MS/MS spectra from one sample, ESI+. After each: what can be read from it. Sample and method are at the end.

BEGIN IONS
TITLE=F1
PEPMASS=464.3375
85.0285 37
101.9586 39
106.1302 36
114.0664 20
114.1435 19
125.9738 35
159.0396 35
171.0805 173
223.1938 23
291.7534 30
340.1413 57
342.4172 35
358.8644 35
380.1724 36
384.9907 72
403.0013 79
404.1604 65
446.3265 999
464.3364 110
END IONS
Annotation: Likely formula C27H45NO5 ([M+H]+, ion C27H46NO5+). Class: Steroids and steroid derivatives. Estimated probability 0.74. Collision energy 30.
Ranked candidates for C27H45NO5 [M+H]+: CC1CCC2N(C1)CC1C(C(O)CC3(O)C1CC1C3CC(O)C3CC(O)CCC31C)C2(C)O: 28%; not listed: 72%
Annotated peaks: m/z 171.0805 C12H11O+; m/z 446.3265 C27H44NO4+ (H2O lost); m/z 464.3364 C27H46NO5+ (precursor)

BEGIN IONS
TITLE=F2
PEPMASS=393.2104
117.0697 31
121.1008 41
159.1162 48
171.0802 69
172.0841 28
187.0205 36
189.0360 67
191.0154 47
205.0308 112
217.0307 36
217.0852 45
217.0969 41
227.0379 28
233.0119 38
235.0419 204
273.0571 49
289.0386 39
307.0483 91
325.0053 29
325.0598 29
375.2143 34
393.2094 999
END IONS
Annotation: Best ion formula, uncertain: C16H34NaO9+. Another ion of the same compound would help confirm this. Collision energy 40.

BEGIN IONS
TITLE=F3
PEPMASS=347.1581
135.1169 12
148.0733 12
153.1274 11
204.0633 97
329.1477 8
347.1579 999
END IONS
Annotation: Best ion formula, uncertain: C16H24N2NaO5+. Estimated probability 0.59. Collision energy 20.
Annotated peaks: m/z 135.1169 C10H15+; m/z 148.0733 C7H11NNaO+; m/z 153.1274 C10H17O+; m/z 204.0633 C9H11NNaO3+; m/z 329.1477 C16H22N2NaO4+ (H2O lost); m/z 347.1579 C16H24N2NaO5+ (precursor)

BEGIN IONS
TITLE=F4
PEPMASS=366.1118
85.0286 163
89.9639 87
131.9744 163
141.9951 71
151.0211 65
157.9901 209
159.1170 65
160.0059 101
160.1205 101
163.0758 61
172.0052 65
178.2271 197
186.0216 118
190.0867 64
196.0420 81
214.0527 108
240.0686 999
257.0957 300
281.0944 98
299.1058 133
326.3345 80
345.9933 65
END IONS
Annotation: Likely iron adduct ion: FeC15H24N3O4+. Estimated probability 0.63. Collision energy 40.

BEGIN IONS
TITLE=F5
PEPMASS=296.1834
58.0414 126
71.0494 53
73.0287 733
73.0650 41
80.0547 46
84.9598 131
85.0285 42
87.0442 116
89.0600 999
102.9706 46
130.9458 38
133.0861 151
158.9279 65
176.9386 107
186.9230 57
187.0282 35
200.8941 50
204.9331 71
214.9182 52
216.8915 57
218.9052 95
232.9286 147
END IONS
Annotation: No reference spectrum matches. Formula: undetermined. Low-mass fragments fit 133.0861 C6H13O3+, 89.0600 C4H9O2+, 87.0442 C4H7O2+, 73.0287 C3H5O2+, 71.0494 C4H7O+. Commonly read as 133.0861 (polyethylene glycol unit), 89.0600 (polyethylene glycol unit), though other structures fit. Collision energy 40.

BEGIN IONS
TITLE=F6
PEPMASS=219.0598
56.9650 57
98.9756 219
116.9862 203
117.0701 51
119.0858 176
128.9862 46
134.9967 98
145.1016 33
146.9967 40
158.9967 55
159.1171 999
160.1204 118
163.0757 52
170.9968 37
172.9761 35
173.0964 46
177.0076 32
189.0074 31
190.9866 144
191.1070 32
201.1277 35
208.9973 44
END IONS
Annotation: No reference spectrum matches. Formula: undetermined. Low-mass fragments fit 119.0858 C9H11+, 117.0701 C9H9+. Collision energy 25.

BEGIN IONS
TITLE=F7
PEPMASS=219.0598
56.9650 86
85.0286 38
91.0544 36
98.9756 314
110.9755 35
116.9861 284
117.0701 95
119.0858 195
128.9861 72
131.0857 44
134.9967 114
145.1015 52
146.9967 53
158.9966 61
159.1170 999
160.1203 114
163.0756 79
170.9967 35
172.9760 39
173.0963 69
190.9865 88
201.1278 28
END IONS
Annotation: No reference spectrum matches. Formula: undetermined. Low-mass fragments fit 119.0858 C9H11+, 117.0701 C9H9+. Collision energy 30.

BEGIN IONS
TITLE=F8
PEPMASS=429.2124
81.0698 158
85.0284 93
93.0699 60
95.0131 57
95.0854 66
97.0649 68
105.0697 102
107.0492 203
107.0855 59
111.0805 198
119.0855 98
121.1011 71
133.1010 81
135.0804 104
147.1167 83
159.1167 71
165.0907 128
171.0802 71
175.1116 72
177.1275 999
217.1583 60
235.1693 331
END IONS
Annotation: Likely formula C21H32O9 ([M+H]+, ion C21H33O9+). Estimated probability 0.88. Collision energy 50.
Annotated peaks: m/z 81.0698 C6H9+; m/z 85.0284 C4H5O2+; m/z 93.0699 C7H9+; m/z 95.0131 C5H3O2+; m/z 95.0854 C7H11+; m/z 97.0649 C6H9O+; m/z 105.0697 C8H9+; m/z 107.0492 C7H7O+; m/z 107.0855 C8H11+; m/z 111.0805 C7H11O+; m/z 119.0855 C9H11+; m/z 121.1011 C9H13+; m/z 133.1010 C10H13+; m/z 135.0804 C9H11O+; m/z 147.1167 C11H15+; m/z 159.1167 C12H15+; m/z 165.0907 C10H13O2+; m/z 171.0802 C12H11O+; m/z 175.1116 C12H15O+; m/z 177.1275 C12H17O+; m/z 217.1583 C15H21O+; m/z 235.1693 C15H23O2+

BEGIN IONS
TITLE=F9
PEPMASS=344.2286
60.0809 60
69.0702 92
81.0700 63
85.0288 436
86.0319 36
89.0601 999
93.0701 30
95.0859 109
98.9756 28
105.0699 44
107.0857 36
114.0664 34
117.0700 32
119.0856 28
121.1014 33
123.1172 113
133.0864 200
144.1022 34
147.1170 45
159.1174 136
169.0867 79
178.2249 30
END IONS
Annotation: Tentatively heptaethylene glycol, OCCOCCOCCOCCOCCOCCOCCO (C14H30O8, [M+NH4]+). Class: Organooxygen compounds. Estimated probability 0.59. Collision energy 40.
Ranked candidates for C14H30O8 [M+NH4]+: heptaethylene glycol, OCCOCCOCCOCCOCCOCCOCCO: 59%; not listed: 41%
Annotated peaks: m/z 69.0702 C5H9+; m/z 81.0700 C6H9+; m/z 85.0288 C4H5O2+; m/z 89.0601 C4H9O2+; m/z 95.0859 C7H11+; m/z 105.0699 C8H9+; m/z 123.1172 C9H15+; m/z 133.0864 C6H13O3+; m/z 147.1170 C11H15+; m/z 159.1174 C12H15+; m/z 169.0867 C9H13O3+

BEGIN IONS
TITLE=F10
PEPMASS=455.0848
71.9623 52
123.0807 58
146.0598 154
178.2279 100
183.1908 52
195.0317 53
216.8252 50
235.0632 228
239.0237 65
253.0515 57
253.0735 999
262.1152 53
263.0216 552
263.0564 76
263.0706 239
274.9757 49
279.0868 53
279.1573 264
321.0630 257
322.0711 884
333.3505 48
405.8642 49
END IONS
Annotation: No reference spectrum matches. Formula: undetermined. Low-mass fragments fit 146.0598 C9H8NO+, 123.0807 C8H11O+. Collision energy 30.

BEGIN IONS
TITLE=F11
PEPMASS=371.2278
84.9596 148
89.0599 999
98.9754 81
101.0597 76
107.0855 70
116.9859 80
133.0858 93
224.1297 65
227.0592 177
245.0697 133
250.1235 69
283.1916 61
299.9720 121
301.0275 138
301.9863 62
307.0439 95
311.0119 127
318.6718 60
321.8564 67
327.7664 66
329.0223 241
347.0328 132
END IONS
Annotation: Best ion formula, uncertain: C16H35O9+. Much of the strong signal is not assigned to this ion. Collision energy 40.

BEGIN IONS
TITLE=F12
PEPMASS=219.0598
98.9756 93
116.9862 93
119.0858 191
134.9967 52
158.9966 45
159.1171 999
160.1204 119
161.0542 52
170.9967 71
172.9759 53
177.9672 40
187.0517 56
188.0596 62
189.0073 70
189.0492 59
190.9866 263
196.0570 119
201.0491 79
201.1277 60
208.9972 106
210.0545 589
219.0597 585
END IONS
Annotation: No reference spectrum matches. Formula: undetermined. Low-mass fragments fit 119.0858 C9H11+. Collision energy 15.

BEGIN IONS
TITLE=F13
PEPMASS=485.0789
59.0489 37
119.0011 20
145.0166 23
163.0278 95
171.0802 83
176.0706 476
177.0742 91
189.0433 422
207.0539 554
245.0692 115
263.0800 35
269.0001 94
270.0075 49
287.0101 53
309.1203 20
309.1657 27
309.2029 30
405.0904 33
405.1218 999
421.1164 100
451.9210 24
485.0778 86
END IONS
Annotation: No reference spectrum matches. Formula: undetermined. Precursor loses SO3 to 405.1218. Low-mass fragments fit 171.0802 C12H11O+. Collision energy 30.

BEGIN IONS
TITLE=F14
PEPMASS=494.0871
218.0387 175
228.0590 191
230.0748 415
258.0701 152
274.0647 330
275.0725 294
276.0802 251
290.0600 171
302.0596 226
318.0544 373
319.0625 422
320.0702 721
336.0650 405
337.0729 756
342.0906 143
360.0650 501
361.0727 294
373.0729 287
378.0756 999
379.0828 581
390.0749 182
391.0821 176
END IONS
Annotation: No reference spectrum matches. Ranked ion formulas (unconfirmed): C20H20N3O10S+, score 0.15. Precursor loses C6H8O6 to 318.0544. Collision energy 30.

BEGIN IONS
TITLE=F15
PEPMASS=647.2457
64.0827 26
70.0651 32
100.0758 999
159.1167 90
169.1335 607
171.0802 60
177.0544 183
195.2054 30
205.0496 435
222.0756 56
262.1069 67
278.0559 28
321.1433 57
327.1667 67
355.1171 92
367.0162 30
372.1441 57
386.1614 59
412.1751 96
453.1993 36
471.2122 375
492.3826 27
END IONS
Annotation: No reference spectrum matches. Formula: undetermined. Low-mass fragments fit 171.0802 C12H11O+, 169.1335 C9H17N2O+, 159.1167 C12H15+, 100.0758 C5H10NO+. Collision energy 40.

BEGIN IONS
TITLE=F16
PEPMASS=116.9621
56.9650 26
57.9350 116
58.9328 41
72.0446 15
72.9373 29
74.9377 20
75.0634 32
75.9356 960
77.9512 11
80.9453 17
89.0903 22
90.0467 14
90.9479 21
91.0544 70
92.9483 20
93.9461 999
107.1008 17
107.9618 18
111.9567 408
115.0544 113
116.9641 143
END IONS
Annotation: Reads as inorganic or metal-containing ion. Estimated probability 0.80. Collision energy 30.

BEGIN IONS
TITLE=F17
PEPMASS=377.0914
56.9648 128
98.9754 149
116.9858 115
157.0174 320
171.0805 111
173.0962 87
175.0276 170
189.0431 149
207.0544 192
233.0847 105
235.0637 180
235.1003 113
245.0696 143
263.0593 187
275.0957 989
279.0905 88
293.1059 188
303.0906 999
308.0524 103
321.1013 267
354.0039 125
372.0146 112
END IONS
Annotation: Likely calcium adduct ion: CaC17H21O7+. Estimated probability 0.79. Collision energy 30.

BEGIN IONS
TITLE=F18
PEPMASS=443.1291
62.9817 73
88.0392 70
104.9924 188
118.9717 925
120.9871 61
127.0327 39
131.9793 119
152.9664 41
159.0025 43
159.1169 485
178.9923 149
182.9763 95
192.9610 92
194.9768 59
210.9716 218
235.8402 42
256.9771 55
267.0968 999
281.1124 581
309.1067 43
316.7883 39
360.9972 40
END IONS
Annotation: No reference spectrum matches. Formula: undetermined. Precursor loses C6H8O6 to 267.0968. Low-mass fragments fit 159.1169 C12H15+, 88.0392 C3H6NO2+. Collision energy 40.

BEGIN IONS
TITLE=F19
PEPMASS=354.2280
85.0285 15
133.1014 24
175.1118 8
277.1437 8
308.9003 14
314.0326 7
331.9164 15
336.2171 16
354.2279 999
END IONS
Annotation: Likely formula C19H31NO5 ([M+H]+, ion C19H32NO5+). Class: Fatty Acyls. Estimated probability 0.84. Collision energy 15.
Annotated peaks: m/z 85.0285 C4H5O2+; m/z 133.1014 C10H13+; m/z 175.1118 C12H15O+; m/z 277.1437 C16H21O4+ (C3H11NO lost); m/z 336.2171 C19H30NO4+ (H2O lost); m/z 354.2279 C19H32NO5+ (precursor)

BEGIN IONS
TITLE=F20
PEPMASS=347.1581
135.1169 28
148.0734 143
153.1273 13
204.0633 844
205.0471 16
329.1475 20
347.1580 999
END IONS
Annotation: Best ion formula, uncertain: C16H24N2NaO5+. Estimated probability 0.59. Collision energy 30.
Annotated peaks: m/z 148.0734 C7H11NNaO+; m/z 204.0633 C9H11NNaO3+; m/z 347.1580 C16H24N2NaO5+ (precursor)

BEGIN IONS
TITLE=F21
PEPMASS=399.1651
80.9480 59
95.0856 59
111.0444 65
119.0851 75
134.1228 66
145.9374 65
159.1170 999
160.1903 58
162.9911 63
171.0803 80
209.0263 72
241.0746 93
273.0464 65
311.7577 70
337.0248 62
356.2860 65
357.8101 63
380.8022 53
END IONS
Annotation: Likely formula C19H26O9 ([M+H]+, ion C19H27O9+). A better scan would help confirm this. Estimated probability 0.92. Collision energy 40.
Annotated peaks: m/z 95.0856 C7H11+; m/z 111.0444 C6H7O2+; m/z 119.0851 C9H11+; m/z 159.1170 C12H15+; m/z 171.0803 C12H11O+

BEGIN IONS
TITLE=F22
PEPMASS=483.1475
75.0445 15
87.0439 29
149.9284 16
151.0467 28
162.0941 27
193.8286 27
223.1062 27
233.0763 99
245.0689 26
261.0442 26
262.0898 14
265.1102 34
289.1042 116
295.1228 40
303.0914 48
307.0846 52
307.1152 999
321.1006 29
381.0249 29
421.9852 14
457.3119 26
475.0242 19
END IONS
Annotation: The ion is C20H28NaO12+. A better scan would help confirm this. Estimated probability 0.95. Collision energy 40.
Annotated peaks: m/z 289.1042 C14H18NaO5+; m/z 307.1152 C14H20NaO6+

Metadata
Study organism: Homo sapiens
Data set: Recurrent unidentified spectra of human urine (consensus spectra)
